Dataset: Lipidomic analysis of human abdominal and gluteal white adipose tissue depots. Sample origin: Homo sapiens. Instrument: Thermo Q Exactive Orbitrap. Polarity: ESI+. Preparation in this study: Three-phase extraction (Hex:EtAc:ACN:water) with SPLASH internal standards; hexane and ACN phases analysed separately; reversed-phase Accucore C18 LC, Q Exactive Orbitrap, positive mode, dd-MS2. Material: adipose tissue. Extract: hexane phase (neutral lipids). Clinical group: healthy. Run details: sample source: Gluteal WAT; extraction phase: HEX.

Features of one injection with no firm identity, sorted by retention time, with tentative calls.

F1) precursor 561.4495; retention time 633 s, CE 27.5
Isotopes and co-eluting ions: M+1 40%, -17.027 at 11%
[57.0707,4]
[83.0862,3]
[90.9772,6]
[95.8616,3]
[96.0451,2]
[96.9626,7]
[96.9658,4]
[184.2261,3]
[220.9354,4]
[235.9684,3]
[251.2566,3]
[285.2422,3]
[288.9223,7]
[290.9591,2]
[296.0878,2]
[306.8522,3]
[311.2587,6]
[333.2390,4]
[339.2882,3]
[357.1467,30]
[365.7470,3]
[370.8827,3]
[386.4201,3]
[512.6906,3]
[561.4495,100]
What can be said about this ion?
Best ion formula, uncertain: C33H62NaO5+. A better scan would help confirm this.

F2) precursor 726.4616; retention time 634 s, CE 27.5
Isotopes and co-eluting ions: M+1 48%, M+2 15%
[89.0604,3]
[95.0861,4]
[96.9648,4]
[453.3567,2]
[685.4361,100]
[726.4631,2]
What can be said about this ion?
Candidate ion formulas, none certain: C39H68NO9S+, score 0.09.

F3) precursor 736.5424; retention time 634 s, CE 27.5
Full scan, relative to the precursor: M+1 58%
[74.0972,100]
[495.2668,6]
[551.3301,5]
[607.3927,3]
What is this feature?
Candidate ion formulas, none certain: C48H70N3O3+, score 0.55. If right, neutral C48H69N3O3, [M+H]+. If C48H70N3O3+: peaks explained: 551.3301 C36H43N2O3+, 495.2668 C32H35N2O3+, 74.0972 C4H12N+.
